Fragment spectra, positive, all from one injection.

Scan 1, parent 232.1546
85.029, 100 C4H5O2+ loss of C7H17NO2 | 96.045, 23 C5H6NO+ loss of C6H16O3 | 118.086, 5 C5H12NO2+ loss of C6H10O2 | 137.060, 49 C8H9O2+ loss of C3H13NO2 | 151.076, 2 | 167.964, 2 |
173.081, 20 C8H13O4+ loss of C3H9N | 197.081, 6 | 208.955, 4 | 214.087, 3 | 232.155, 45 C11H22NO4+ (precursor)
Interpretation: The ion is C11H22NO4+. A better scan would help confirm this. RT = 2.1 min

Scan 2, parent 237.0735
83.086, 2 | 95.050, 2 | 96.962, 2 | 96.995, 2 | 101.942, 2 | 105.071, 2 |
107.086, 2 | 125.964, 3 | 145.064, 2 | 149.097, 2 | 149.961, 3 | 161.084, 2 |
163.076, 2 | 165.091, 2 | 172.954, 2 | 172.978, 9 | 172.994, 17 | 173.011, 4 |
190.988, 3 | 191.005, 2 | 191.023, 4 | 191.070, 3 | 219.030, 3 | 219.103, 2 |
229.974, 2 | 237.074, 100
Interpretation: Best ion formula, uncertain: C10H14NaO5+. Another ion of the same compound would help confirm this. RT = 3.0 min

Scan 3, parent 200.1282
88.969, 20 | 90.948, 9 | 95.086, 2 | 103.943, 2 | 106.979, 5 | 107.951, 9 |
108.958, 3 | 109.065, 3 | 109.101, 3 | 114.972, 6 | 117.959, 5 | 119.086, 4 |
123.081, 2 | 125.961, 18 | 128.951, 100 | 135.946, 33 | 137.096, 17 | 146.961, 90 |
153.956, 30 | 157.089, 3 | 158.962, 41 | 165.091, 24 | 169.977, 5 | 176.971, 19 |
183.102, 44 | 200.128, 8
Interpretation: Likely inorganic or metal-containing ion. RT = 3.2 min

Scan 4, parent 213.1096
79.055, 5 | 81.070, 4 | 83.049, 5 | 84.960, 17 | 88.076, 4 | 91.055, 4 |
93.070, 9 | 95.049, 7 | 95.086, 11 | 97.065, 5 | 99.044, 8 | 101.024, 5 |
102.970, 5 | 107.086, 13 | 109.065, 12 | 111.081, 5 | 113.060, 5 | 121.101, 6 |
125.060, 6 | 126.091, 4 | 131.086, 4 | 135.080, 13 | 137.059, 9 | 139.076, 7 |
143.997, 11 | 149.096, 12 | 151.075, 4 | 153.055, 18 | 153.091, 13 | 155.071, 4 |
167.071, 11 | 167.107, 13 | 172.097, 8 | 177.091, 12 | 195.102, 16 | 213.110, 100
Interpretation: The ion is C9H18NaO4+. Another ion of the same compound would help confirm this. RT = 3.5 min

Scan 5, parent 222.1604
82.065, 15 C5H8N+ loss of C7H12N2O | 96.081, 11 C6H10N+ loss of C6H10N2O | 110.060, 10 C6H8NO+ loss of C6H12N2 | 111.968, 3 | 113.107, 100 C6H13N2+ loss of C6H7NO | 128.071, 5 |
139.964, 3 | 157.974, 4 | 178.123, 2 | 222.160, 17 C12H20N3O+ (precursor)
Interpretation: Likely formula C12H19N3O ([M+H]+, ion C12H20N3O+). RT = 4.4 min.
Ranked candidates for C12H19N3O [M+H]+: CC(CCC#N)c1nc(CC(C)(C)C)no1 0.13; 4-[3-(3-methylbutyl)-1,2,4-oxadiazol-5-yl]pentanenitrile, CC(C)CCc1noc(C(C)CCC#N)n1 0.09; none of these 0.78

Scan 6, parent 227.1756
82.065, 13 C5H8N+ loss of C7H15NO2 | 83.049, 9 C5H7O+ loss of C7H16N2O | 83.086, 15 C6H11+ loss of C6H12N2O2 | 84.960, 3 | 90.977, 3 | 95.086, 3 |
99.044, 3 | 100.076, 4 | 100.094, 14 | 100.112, 100 C6H14N+ loss of C6H9NO2 | 107.086, 4 | 109.065, 3 |
110.060, 14 C6H8NO+ loss of C6H15NO | 111.044, 11 C6H7O2+ loss of C6H16N2 | 114.092, 9 C6H12NO+ loss of C6H11NO | 117.139, 10 C6H17N2+ loss of C6H6O2 | 121.101, 3 | 123.080, 3 |
128.071, 11 C6H10NO2+ loss of C6H13N | 129.055, 3 | 141.115, 55 | 149.096, 3 | 155.113, 8 | 163.002, 7 |
163.112, 3 | 164.145, 3 | 167.107, 3 | 172.157, 12 | 182.154, 34 C11H20NO+ loss of CH3NO | 191.107, 3 |
199.181, 28 C11H23N2O+ loss of CO | 209.118, 4 | 209.166, 19 C12H21N2O+ loss of H2O | 210.149, 23 C12H20NO2+ loss of NH3 | 213.178, 88 | 227.176, 32 C12H23N2O2+ (precursor)
Interpretation: [M+H]+ of C12H22N2O2; best candidate, uncertain: 1,8-diazacyclotetradecane-2,7-dione, O=C1CCCCC(=O)NCCCCCCN1. RT = 4.7 min.
Ranked candidates for C12H22N2O2 [M+H]+: 1,8-diazacyclotetradecane-2,7-dione, O=C1CCCCC(=O)NCCCCCCN1 0.56; none of these 0.44

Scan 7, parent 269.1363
81.070, 3 C6H9+ loss of C6H13NaO5 | 93.070, 3 C7H9+ loss of C5H13NaO5 | 95.049, 2 C6H7O+ loss of C6H15NaO4 | 95.086, 4 C7H11+ loss of C5H11NaO5 | 99.044, 3 C5H7O2+ loss of C7H15NaO3 | 107.086, 4 C8H11+ loss of C4H11NaO5 |
109.065, 5 C7H9O+ loss of C5H13NaO4 | 109.102, 3 C8H13+ loss of C4H9NaO5 | 117.070, 2 C9H9+ loss of C3H13NaO5 | 119.086, 3 C9H11+ loss of C3H11NaO5 | 121.102, 3 C9H13+ loss of C3H9NaO5 | 123.081, 3 C8H11O+ loss of C4H11NaO4 |
125.060, 2 C7H9O2+ loss of C5H13NaO3 | 135.081, 2 C9H11O+ loss of C3H11NaO4 | 137.061, 2 C8H9O2+ loss of C4H13NaO3 | 147.118, 2 C11H15+ loss of CH7NaO5 | 149.096, 2 C10H13O+ loss of C2H9NaO4 | 151.076, 3 C9H11O2+ loss of C3H11NaO3 |
159.117, 5 | 163.112, 3 C11H15O+ loss of CH7NaO4 | 165.056, 2 | 165.090, 7 | 173.133, 3 | 177.091, 2 C11H13O2+ loss of CH9NaO3 |
179.108, 2 C11H15O2+ loss of CH7NaO3 | 187.112, 3 | 191.107, 4 C12H15O2+ loss of H7NaO3 | 195.103, 2 C11H15O3+ loss of CH7NaO2 | 204.933, 2 | 205.123, 6 |
228.063, 10 | 233.118, 7 | 233.155, 2 | 251.128, 6 | 251.165, 4 | 269.137, 100 C12H22NaO5+ (precursor)
Interpretation: Best ion formula, uncertain: C12H22NaO5+. Another ion of the same compound would help confirm this. RT = 5.1 min

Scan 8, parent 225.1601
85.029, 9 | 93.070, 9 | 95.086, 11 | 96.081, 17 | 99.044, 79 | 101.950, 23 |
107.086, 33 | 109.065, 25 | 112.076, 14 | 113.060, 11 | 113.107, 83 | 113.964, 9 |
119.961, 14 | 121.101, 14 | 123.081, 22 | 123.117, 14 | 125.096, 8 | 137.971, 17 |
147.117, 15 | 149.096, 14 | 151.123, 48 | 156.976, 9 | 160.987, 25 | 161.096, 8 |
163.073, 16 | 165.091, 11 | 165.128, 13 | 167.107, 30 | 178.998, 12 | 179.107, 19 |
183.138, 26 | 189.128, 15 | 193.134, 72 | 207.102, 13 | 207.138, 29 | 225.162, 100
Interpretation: Neutral losses: CH4O to 193.134. Small ions: 167.107 C10H15O2+, 165.128 C11H17O+, 165.091 C10H13O2+, 151.123 C9H15N2+, 149.096 C10H13O+, 147.117 C11H15+, 125.096 C8H13O+, 123.117 C9H15+, 123.081 C8H11O+, 121.101 C9H13+, 113.107 C6H13N2+, 113.060 C6H9O2+, 112.076 C6H10NO+, 109.065 C7H9O+, 107.086 C8H11+, 99.044 C5H7O2+, 96.081 C6H10N+, 95.086 C7H11+, 93.070 C7H9+, 85.029 C4H5O2+. Candidate ion formulas, none certain: C12H21N2O2+ (score 0.29, explains 75%). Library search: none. RT = 5.2 min

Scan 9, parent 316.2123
83.049, 71 C5H7O+ | 95.086, 64 C7H11+ | 109.101, 42 C8H13+ | 119.087, 41 | 120.089, 41 | 179.106, 50 |
217.159, 55 C15H21O+ loss of CH9NO4 | 221.117, 58 C13H17O3+ loss of C3H13NO2 | 228.962, 59 | 232.929, 53 | 235.170, 52 C15H23O2+ loss of CH7NO3 | 253.144, 100 C14H21O4+ loss of C2H9NO |
256.160, 43 | 270.105, 53 | 275.163, 71
Interpretation: Likely formula C16H26O5 ([M+NH4]+, ion C16H30NO5+). A better scan would help confirm this. RT = 6.2 min

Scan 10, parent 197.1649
81.070, 3 | 82.065, 12 C5H8N+ loss of C6H13NO | 88.112, 100 C5H14N+ loss of C6H7NO | 93.070, 2 | 95.049, 2 | 95.086, 3 |
107.086, 4 C8H11+ loss of C3H10N2O | 109.101, 4 C8H13+ loss of C3H8N2O | 110.060, 7 C6H8NO+ loss of C5H13N | 113.964, 6 | 114.965, 4 | 119.086, 2 |
121.101, 2 | 123.080, 2 | 128.071, 3 | 131.974, 5 | 132.977, 3 | 133.101, 4 |
135.117, 3 | 137.096, 5 C9H13O+ loss of C2H8N2 | 141.070, 2 | 151.112, 3 | 161.096, 3 | 179.107, 9 |
197.165, 21 C11H21N2O+ (precursor)
Interpretation: Likely formula C11H20N2O ([M+H]+, ion C11H21N2O+). RT = 6.4 min

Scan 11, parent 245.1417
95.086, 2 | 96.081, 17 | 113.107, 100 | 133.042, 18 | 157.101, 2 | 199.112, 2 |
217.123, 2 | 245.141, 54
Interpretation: Small ions: 113.107 C6H13N2+, 96.081 C6H10N+. No confident formula. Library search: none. RT = 6.9 min

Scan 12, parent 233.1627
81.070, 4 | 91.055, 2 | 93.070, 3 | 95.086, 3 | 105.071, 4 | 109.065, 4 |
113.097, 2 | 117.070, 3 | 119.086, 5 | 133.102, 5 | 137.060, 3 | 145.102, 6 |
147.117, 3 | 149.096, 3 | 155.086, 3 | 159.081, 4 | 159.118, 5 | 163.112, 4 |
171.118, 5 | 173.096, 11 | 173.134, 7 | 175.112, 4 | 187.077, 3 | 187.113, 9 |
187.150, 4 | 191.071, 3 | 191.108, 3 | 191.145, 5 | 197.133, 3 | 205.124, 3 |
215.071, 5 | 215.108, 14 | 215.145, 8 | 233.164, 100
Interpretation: The ion is C12H22N2NaO+. Another ion of the same compound would help confirm this. RT = 7.5 min

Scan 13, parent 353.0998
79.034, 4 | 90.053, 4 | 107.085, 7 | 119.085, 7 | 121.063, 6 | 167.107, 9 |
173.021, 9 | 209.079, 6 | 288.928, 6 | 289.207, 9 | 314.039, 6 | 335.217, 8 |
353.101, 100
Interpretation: Best ion formula, uncertain: C18H18NaO6+. RT = 8.7 min

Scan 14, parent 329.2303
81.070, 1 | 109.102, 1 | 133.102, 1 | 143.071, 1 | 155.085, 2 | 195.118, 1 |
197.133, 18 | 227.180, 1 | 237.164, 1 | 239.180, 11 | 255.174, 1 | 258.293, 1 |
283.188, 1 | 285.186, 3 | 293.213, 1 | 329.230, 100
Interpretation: The ion is C16H34NaO5+. Another ion of the same compound would help confirm this. RT = 9.0 min

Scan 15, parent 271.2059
81.070, 32 C6H9+ loss of C13H18O | 83.086, 17 C6H11+ loss of C13H16O | 85.065, 23 C5H9O+ loss of C14H18 | 93.070, 13 C7H9+ loss of C12H18O | 95.086, 33 C7H11+ loss of C12H16O | 105.070, 25 C8H9+ loss of C11H18O |
107.086, 18 C8H11+ loss of C11H16O | 109.101, 36 C8H13+ loss of C11H14O | 121.029, 37 | 123.081, 13 C8H11O+ loss of C11H16 | 123.117, 14 C9H15+ loss of C10H12O | 131.086, 15 C10H11+ loss of C9H16O |
135.044, 14 | 135.117, 16 C10H15+ loss of C9H12O | 137.060, 13 | 143.086, 26 C11H11+ loss of C8H16O | 145.101, 16 C11H13+ loss of C8H14O | 148.088, 18 C10H12O+• |
151.076, 100 | 155.086, 18 C12H11+ loss of C7H16O | 156.011, 14 | 157.102, 26 C12H13+ loss of C7H14O | 169.102, 35 C13H13+ loss of C6H14O | 171.118, 23 C13H15+ loss of C6H12O |
173.133, 23 C13H17+ loss of C6H10O | 185.133, 64 C14H17+ loss of C5H10O | 187.149, 16 C14H19+ loss of C5H8O | 197.133, 63 C15H17+ loss of C4H10O | 199.148, 52 C15H19+ loss of C4H8O | 211.113, 16 |
211.150, 27 | 213.164, 22 C16H21+ loss of C3H6O | 215.144, 15 C15H19O+ loss of C4H8 | 225.129, 17 | 225.164, 17 C17H21+ loss of C2H6O | 241.195, 13 C18H25+ loss of CH2O
Interpretation: The ion is C19H27O+. A better scan would help confirm this. RT = 9.5 min.
Ranked candidates for C19H26O [M+H]+: C=C1CCCC2(C)c3ccc(C(C)C)cc3C(O)CC12 0.10; CC(C)c1ccc2c(c1)C=CC1C(C)(O)CCCC21C (in silico) 0.05; none of these 0.85

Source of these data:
Source given for the study: environmental samples
Acquired on: Q Exactive
Material: aerosol filter extract
Project: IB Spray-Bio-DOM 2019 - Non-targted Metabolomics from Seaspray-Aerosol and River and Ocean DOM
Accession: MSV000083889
